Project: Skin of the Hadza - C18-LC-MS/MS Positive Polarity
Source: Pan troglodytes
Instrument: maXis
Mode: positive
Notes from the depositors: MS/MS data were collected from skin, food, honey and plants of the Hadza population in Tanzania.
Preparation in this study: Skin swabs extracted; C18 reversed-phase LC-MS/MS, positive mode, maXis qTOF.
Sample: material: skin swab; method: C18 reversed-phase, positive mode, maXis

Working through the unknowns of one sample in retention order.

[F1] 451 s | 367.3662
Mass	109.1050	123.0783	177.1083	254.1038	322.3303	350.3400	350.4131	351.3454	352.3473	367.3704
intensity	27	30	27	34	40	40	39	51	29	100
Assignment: Losses from the precursor: NH3 to 350.3400.

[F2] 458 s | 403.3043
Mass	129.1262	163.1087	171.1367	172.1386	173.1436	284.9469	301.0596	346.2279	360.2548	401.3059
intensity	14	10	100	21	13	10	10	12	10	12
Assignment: Tentative composition C22H43O6+. A better scan would help confirm this.

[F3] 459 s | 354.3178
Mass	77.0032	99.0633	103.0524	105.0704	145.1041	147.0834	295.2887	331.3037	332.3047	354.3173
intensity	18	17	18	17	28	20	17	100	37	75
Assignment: Fragments with one fitting formula: 105.0704 C8H9+.

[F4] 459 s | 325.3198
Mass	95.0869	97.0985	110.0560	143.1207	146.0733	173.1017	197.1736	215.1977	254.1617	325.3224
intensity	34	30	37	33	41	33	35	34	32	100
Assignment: Fragments with one fitting formula: 95.0869 C7H11+.

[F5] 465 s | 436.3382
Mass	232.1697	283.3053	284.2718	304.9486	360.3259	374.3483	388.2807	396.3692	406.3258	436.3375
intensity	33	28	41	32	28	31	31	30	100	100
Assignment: Losses from the precursor: CH2O to 406.3258.

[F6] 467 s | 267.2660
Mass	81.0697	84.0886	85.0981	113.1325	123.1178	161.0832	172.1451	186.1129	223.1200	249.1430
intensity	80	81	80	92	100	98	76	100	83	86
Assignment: Fragments with one fitting formula: 113.1325 C8H17+.

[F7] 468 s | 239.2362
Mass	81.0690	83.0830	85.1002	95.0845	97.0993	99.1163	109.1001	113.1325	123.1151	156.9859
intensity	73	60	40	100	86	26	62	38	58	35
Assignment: The ion is C16H31O+. A better scan would help confirm this. Much of the strong signal is not assigned to this ion.

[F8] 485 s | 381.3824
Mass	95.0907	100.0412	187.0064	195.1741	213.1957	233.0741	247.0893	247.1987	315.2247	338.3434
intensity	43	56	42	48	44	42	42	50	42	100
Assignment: Unassigned.

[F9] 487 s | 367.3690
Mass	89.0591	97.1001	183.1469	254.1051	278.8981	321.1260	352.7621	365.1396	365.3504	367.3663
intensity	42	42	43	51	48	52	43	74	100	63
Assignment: Fragments with one fitting formula: 97.1001 C7H13+, 89.0591 C4H9O2+. Commonly read as 89.0591 (polyethylene glycol unit), though other structures fit.

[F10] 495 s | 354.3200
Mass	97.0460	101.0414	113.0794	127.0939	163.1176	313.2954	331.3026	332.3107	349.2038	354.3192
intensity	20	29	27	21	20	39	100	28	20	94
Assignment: No annotation.

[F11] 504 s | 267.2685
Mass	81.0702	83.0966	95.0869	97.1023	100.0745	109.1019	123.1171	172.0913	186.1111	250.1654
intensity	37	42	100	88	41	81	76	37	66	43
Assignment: The ion is C18H35O+. Much of the strong signal is not assigned to this ion.

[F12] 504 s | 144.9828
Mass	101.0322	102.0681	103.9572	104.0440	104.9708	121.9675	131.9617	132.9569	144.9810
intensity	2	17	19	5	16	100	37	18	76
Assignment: Reads as inorganic or metal-containing ion.

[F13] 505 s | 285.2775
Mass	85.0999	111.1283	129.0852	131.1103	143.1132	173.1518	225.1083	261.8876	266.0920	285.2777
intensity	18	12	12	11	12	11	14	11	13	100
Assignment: The ion is C18H37O2+. A better scan would help confirm this.

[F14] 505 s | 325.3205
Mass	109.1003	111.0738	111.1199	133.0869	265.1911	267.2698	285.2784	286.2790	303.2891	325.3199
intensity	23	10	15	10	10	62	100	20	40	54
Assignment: Unknown.

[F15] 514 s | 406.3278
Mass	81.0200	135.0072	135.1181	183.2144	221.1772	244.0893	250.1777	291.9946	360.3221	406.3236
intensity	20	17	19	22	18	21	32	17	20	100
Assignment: Losses from the precursor: CH2O2 to 360.3221. Fragments with one fitting formula: 135.1181 C10H15+.

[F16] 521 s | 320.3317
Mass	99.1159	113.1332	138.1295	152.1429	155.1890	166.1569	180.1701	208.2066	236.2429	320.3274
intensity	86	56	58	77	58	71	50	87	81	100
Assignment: Fragments with one fitting formula: 138.1295 C9H16N+, 113.1332 C8H17+, 99.1159 C7H15+.

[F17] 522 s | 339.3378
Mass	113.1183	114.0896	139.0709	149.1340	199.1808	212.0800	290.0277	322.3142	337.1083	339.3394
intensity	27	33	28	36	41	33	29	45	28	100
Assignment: Tentative composition C21H43N2O+. Much of the strong signal is not assigned to this ion.

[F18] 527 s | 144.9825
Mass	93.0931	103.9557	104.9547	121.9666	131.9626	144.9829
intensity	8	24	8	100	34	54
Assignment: Reads as iron adduct ion (FeC3H7NO2+).

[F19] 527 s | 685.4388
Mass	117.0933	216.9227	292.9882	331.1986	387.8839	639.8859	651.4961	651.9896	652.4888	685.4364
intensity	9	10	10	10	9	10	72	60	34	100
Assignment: The ion is C42H63NaO4P+. Another ion of the same compound would help confirm this. Much of the strong signal is not assigned to this ion.

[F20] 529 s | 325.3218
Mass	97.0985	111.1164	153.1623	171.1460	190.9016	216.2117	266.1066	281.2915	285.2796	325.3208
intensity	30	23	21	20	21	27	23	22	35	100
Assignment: Fragments with one fitting formula: 111.1164 C8H15+.

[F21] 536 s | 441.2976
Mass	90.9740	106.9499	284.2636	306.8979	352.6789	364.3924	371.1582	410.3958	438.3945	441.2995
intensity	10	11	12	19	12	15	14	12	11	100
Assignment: Tentative composition C26H42NaO4+. Another ion of the same compound would help confirm this. Much of the strong signal is not assigned to this ion.

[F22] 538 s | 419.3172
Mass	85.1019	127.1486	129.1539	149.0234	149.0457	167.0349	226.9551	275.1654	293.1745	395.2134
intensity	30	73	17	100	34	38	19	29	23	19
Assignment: Likely formula C26H42O4 ([M+H]+, ion C26H43O4+).

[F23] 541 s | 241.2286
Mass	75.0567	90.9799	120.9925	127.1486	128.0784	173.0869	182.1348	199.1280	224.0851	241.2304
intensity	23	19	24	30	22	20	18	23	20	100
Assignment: Fragments with one fitting formula: 127.1486 C9H19+, 75.0567 C2H7N2O+.

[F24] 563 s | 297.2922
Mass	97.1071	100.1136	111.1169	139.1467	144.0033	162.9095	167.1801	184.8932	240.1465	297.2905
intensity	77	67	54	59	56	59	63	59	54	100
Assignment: Fragments with one fitting formula: 167.1801 C12H23+, 111.1169 C8H15+, 100.1136 C6H14N+.

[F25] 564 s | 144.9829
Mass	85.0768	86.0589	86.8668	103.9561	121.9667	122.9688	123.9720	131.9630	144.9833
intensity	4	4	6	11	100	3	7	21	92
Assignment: Reads as iron adduct ion (FeC3H7NO2+).

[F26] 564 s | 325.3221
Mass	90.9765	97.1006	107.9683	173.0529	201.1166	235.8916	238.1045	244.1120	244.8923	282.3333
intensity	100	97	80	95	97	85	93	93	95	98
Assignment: Fragments with one fitting formula: 97.1006 C7H13+.

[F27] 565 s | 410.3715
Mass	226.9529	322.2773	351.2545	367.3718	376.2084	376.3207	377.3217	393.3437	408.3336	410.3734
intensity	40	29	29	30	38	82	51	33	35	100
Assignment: Losses from the precursor: NH3 to 393.3437.

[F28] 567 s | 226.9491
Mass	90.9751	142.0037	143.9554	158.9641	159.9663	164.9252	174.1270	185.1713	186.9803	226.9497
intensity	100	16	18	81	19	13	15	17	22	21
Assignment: Reads as inorganic or metal-containing ion.

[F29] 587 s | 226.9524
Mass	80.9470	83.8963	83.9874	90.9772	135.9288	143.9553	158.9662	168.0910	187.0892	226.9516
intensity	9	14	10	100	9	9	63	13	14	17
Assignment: Reads as inorganic or metal-containing ion.

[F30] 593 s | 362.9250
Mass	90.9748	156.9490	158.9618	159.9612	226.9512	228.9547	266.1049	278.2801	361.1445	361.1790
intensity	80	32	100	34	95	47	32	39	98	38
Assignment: Reads as inorganic or metal-containing ion. A better scan would help confirm this.

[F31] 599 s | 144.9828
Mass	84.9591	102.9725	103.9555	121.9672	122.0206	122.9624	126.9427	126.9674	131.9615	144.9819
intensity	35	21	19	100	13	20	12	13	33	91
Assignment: Reads as inorganic or metal-containing ion. A better scan would help confirm this.
